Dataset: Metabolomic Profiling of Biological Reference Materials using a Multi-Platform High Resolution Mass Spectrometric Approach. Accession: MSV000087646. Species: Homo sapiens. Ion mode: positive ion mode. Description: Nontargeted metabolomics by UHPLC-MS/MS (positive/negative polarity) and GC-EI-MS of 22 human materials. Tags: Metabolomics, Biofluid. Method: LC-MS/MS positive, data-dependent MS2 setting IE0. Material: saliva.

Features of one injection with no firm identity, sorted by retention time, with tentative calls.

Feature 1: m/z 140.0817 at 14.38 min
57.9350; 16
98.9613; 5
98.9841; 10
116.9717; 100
Ion formula probably C6H10N3O+. This scan alone may not settle the call. Much of the strong signal is not assigned to this ion.

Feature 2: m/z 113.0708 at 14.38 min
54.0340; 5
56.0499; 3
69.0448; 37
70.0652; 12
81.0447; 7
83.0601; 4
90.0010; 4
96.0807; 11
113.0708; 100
Ion C5H9N2O+, likely [M+H]+ of C5H8N2O; structure open. Confidence 0.76.
Assigned peaks: m/z 113.0708 C5H9N2O+ precursor; m/z 83.0601 C4H7N2+ (loss of CH2O); m/z 81.0447 C4H5N2+ (loss of CH4O); m/z 70.0652 C4H8N+ (loss of HNCO); m/z 69.0448 C3H5N2+ (loss of C2H4O); m/z 56.0499 C3H6N+ (loss of C2H3NO); m/z 54.0340 C3H4N+ (loss of C2H5NO)

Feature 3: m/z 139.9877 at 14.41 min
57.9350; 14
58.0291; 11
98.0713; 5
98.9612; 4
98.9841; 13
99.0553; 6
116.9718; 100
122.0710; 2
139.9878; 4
Reads as inorganic or metal-containing ion. Confidence 0.80.

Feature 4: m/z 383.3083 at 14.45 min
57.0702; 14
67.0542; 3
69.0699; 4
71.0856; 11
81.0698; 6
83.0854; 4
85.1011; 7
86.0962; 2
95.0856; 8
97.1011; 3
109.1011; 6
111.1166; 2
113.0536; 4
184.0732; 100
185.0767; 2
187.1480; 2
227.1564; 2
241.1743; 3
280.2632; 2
By mass alone: 109.1011 C8H13+, 95.0856 C7H11+, 85.1011 C6H13+, 81.0698 C6H9+, 71.0856 C5H11+, 57.0702 C4H9+.

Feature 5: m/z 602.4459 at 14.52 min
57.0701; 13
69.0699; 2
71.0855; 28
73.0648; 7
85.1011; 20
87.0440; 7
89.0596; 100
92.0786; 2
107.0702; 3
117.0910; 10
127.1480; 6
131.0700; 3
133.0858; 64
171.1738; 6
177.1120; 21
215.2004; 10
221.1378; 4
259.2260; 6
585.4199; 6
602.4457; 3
[M+NH4]+ of C29H60O11; best candidate, uncertain: CCCCCCCCCOCCOCCOCCOCCOCCOCCOCCOCCOCCOCCO. Likely class: Organooxygen compounds. Confidence 0.60.
Possible structures for C29H60O11 [M+NH4]+ (probability): 60% CCCCCCCCCOCCOCCOCCOCCOCCOCCOCCOCCOCCOCCO; 40% something else
Assigned peaks: m/z 602.4457 C29H64NO11+ precursor; m/z 585.4199 C29H61O11+ (loss of NH3); m/z 259.2260 C15H31O3+; m/z 215.2004 C13H27O2+; m/z 177.1120 C8H17O4+; m/z 171.1738 C11H23O+; m/z 133.0858 C6H13O3+; m/z 127.1480 C9H19+; m/z 117.0910 C6H13O2+; m/z 89.0596 C4H9O2+; m/z 87.0440 C4H7O2+; m/z 85.1011 C6H13+; m/z 73.0648 C4H9O+; m/z 71.0855 C5H11+; m/z 57.0701 C4H9+

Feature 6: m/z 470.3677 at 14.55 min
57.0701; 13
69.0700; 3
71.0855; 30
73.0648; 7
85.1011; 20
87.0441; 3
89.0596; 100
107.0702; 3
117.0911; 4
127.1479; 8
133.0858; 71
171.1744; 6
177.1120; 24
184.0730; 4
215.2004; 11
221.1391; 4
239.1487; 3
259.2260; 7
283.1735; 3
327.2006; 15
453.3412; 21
[M+NH4]+ of C23H48O8; best candidate, uncertain: CCCCCCCCCOCCOCCOCCOCCOCCOCCOCCO. Confidence 0.61.
Possible structures for C23H48O8 [M+NH4]+ (probability): 61% CCCCCCCCCOCCOCCOCCOCCOCCOCCOCCO; 39% something else
Assigned peaks: m/z 453.3412 C23H49O8+ (loss of NH3); m/z 327.2006 C14H31O8+ (loss of C9H21N); m/z 221.1391 C10H21O5+; m/z 215.2004 C13H27O2+; m/z 177.1120 C8H17O4+; m/z 171.1744 C11H23O+; m/z 133.0858 C6H13O3+; m/z 127.1479 C9H19+; m/z 89.0596 C4H9O2+; m/z 85.1011 C6H13+; m/z 73.0648 C4H9O+; m/z 71.0855 C5H11+; m/z 57.0701 C4H9+

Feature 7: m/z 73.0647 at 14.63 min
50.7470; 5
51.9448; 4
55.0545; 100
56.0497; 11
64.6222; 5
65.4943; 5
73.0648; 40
Ion C4H9O+, likely [M+H]+ of C4H8O; structure open. Confidence 0.87.
Possible structures for C4H8O [M+H]+ (probability): 30% 2-methylpropanal, CC(C)C=O; 17% Butanal, CCCC=O; 16% Butanone, CCC(C)=O; 37% something else
Assigned peaks: m/z 73.0648 C4H9O+ precursor; m/z 55.0545 C4H7+ (loss of H2O)

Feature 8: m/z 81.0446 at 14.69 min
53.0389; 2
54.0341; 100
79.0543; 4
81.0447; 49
Ion C4H5N2+, likely [M+H]+ of C4H4N2; structure open. This scan alone may not settle the call. Confidence 0.85.
Possible structures (probability): 31% Pyrimidine, c1cncnc1 as [M+H]+; 6% 1H-imidazol-5-ylmethanol, OCc1cnc[nH]1 as [M+H-H2O]+; 3% Pyrazine, c1cnccn1 as [M+H]+; 60% something else
Assigned peaks: m/z 81.0447 C4H5N2+ precursor; m/z 54.0341 C3H4N+ (loss of HCN)

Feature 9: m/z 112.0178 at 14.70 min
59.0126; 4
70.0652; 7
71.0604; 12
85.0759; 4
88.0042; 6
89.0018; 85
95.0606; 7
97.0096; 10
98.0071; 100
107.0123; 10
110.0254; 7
No confident match or formula.

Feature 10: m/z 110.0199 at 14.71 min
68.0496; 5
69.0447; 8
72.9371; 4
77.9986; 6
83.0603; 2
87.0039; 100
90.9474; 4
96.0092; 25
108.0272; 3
Likely magnesium adduct ion: MgC2H4N3O+. This scan alone may not settle the call. Confidence 0.90.

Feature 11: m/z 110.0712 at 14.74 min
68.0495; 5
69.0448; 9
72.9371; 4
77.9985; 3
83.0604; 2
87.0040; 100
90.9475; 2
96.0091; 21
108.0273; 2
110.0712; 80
Ion formula probably C5H8N3+. This scan alone may not settle the call. Much of the strong signal is not assigned to this ion.

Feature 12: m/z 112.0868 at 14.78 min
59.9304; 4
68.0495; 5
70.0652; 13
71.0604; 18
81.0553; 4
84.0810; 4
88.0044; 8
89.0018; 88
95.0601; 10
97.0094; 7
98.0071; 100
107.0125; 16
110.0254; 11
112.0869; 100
Ion C5H10N3+, likely [M+H]+ of C5H9N3; structure open. Much of the strong signal is not assigned to this ion.

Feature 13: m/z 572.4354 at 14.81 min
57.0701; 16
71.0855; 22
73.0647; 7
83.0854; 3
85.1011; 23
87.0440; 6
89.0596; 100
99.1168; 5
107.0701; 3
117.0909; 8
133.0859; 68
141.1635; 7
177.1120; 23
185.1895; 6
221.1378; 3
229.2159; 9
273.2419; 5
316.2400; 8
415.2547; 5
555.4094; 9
Tentatively CCCCCCCCCCOCCOCCOCCOCCOCCOCCOCCOCCOCCO or a related isomer (C28H58O10, [M+NH4]+). Likely class: Organooxygen compounds. Confidence 0.54.
Possible structures for C28H58O10 [M+NH4]+ (probability): 54% CCCCCCCCCCOCCOCCOCCOCCOCCOCCOCCOCCOCCO; 4% CC(C)CCCCCCCOCCOCCOCCOCCOCCOCCOCCOCCOCCO; 42% something else
Assigned peaks: m/z 555.4094 C28H59O10+ (loss of NH3); m/z 415.2547 C18H39O10+ (loss of C10H23N); m/z 273.2419 C16H33O3+; m/z 229.2159 C14H29O2+; m/z 185.1895 C12H25O+; m/z 177.1120 C8H17O4+; m/z 141.1635 C10H21+; m/z 133.0859 C6H13O3+; m/z 117.0909 C6H13O2+; m/z 99.1168 C7H15+; m/z 89.0596 C4H9O2+; m/z 87.0440 C4H7O2+; m/z 85.1011 C6H13+; m/z 73.0647 C4H9O+; m/z 71.0855 C5H11+; m/z 57.0701 C4H9+

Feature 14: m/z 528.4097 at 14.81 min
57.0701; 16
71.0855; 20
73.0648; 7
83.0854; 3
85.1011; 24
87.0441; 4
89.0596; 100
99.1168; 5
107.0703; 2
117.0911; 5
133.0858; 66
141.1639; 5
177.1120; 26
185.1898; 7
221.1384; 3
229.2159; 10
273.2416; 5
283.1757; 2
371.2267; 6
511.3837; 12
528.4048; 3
[M+NH4]+ of C26H54O9; probably CCCCCCCCCCOCCOCCOCCOCCOCCOCCOCCOCCO or a near isomer. Likely class: Organooxygen compounds. Confidence 0.71.
Possible structures for C26H54O9 [M+NH4]+ (probability): 71% CCCCCCCCCCOCCOCCOCCOCCOCCOCCOCCOCCO; 29% something else
Assigned peaks: m/z 528.4048 C26H58NO9+ precursor; m/z 511.3837 C26H55O9+ (loss of NH3); m/z 371.2267 C16H35O9+ (loss of C10H23N); m/z 273.2416 C16H33O3+; m/z 229.2159 C14H29O2+; m/z 185.1898 C12H25O+; m/z 177.1120 C8H17O4+; m/z 141.1639 C10H21+; m/z 133.0858 C6H13O3+; m/z 117.0911 C6H13O2+; m/z 99.1168 C7H15+; m/z 89.0596 C4H9O2+; m/z 87.0441 C4H7O2+; m/z 85.1011 C6H13+; m/z 73.0648 C4H9O+; m/z 71.0855 C5H11+; m/z 57.0701 C4H9+

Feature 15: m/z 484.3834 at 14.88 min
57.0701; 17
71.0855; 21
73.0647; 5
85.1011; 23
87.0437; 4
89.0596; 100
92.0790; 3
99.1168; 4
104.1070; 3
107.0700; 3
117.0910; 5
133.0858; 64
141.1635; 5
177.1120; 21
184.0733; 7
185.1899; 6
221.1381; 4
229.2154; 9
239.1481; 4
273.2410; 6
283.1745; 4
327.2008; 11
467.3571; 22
Tentatively CCCCCCCCCCOCCOCCOCCOCCOCCOCCOCCO or a related isomer (C24H50O8, [M+NH4]+). Likely class: Organooxygen compounds. Confidence 0.68.
Possible structures for C24H50O8 [M+NH4]+ (probability): 68% CCCCCCCCCCOCCOCCOCCOCCOCCOCCOCCO; 32% something else
Assigned peaks: m/z 467.3571 C24H51O8+ (loss of NH3); m/z 327.2008 C14H31O8+ (loss of C10H23N); m/z 229.2154 C14H29O2+; m/z 185.1899 C12H25O+; m/z 177.1120 C8H17O4+; m/z 141.1635 C10H21+; m/z 133.0858 C6H13O3+; m/z 117.0910 C6H13O2+; m/z 89.0596 C4H9O2+; m/z 85.1011 C6H13+; m/z 73.0647 C4H9O+; m/z 71.0855 C5H11+; m/z 57.0701 C4H9+

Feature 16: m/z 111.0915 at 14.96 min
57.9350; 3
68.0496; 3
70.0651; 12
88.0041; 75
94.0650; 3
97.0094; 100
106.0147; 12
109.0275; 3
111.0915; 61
Ion formula C6H11N2+; adduct and structure open. May be an in-source fragment. Much of the strong signal is not assigned to this ion.
